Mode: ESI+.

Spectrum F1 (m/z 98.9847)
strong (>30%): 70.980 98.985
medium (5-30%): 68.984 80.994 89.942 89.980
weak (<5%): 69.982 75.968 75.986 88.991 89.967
Reads as inorganic or metal-containing ion. Eluted at 0.8 min.

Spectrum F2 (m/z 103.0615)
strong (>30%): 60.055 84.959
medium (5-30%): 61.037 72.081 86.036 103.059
Mass differences fit HNCO to 60.055. No confident formula. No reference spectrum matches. Eluted at 1.4 min.

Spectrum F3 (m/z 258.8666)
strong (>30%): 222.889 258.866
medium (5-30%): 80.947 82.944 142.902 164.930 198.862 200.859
Reads as inorganic or metal-containing ion. Eluted at 1.4 min.

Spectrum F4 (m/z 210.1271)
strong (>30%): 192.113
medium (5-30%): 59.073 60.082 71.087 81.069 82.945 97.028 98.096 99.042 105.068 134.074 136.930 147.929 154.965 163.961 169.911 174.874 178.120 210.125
No confident formula. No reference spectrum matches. Eluted at 3.0 min.

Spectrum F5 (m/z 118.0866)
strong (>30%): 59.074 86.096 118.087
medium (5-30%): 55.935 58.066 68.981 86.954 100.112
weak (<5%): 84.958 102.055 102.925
Ion formula C5H12NO2+; adduct and structure open. Eluted at 2.6 min.

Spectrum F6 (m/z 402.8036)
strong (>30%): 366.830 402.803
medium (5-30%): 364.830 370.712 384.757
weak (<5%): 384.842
Reads as inorganic or metal-containing ion. This scan alone may not settle the call. Eluted at 1.6 min.

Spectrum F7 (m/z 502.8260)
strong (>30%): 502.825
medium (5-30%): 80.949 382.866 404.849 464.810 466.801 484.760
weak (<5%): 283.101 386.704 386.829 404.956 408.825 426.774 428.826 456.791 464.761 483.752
Mass differences fit 2 H2O to 466.801, H3PO4 to 404.849. No confident formula. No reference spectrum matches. Eluted at 1.5 min.

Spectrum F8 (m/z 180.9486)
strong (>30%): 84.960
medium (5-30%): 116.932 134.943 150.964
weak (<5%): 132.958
Reads as inorganic or metal-containing ion. Eluted at 0.1 min.

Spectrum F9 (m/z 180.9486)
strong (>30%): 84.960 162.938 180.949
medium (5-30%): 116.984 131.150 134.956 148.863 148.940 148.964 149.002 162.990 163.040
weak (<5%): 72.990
Reads as inorganic or metal-containing ion. This scan alone may not settle the call. Eluted at 3.1 min.

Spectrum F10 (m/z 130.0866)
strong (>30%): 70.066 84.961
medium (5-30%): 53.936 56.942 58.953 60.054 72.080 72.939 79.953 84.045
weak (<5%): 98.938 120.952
Ion C6H12NO2+, likely [M+H]+ of C6H11NO2; structure open. Eluted at 3.0 min.
Possible structures for C6H11NO2 [M+H]+ (probability): O=C(O)CC1CCCN1: 10% | Methyl D-prolinate, COC(=O)C1CCCN1: 4% | not listed: 86%
Assigned peaks: 84.045 = C4H6NO+ | 72.080 = C4H10N+ | 70.066 = C4H8N+

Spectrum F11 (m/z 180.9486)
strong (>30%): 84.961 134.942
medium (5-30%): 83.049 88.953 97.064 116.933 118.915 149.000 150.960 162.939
Reads as inorganic or metal-containing ion. Eluted at 2.6 min.

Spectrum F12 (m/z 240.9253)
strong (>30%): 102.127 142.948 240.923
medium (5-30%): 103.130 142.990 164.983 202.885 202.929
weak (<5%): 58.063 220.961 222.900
Mass differences fit H3PO4 to 142.948. No confident formula. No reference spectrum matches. Eluted at 2.1 min.

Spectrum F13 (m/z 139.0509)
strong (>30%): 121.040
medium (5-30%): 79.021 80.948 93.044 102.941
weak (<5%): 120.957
[M+H]+ of C6H6N2O2, probably Urocanic acid, O=C(O)C=Cc1cnc[nH]1. Eluted at 2.6 min.
Possible structures for C6H6N2O2 [M+H]+ (probability): Urocanic acid, O=C(O)C=Cc1cnc[nH]1: 80% | not listed: 20%
Assigned peaks: 121.040 = C6H5N2O+ | 93.044 = C5H5N2+

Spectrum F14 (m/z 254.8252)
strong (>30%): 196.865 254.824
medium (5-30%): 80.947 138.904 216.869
Reads as salt cluster ion (Cl4Na5+). Eluted at 1.7 min.

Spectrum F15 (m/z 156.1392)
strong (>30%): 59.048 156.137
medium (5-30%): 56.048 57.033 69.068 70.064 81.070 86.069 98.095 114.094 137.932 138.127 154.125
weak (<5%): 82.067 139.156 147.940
Ion C9H18NO+, likely [M+H]+ of C9H17NO; structure open. Eluted at 1.7 min.

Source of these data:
Instrument: 6545 Q-TOF LC/MS
Run type: blank
Data set: Untargeted metabolomics of mice BALF (treatment of ARDS with EVs) (POS mode 1E4 1E3)
Keywords: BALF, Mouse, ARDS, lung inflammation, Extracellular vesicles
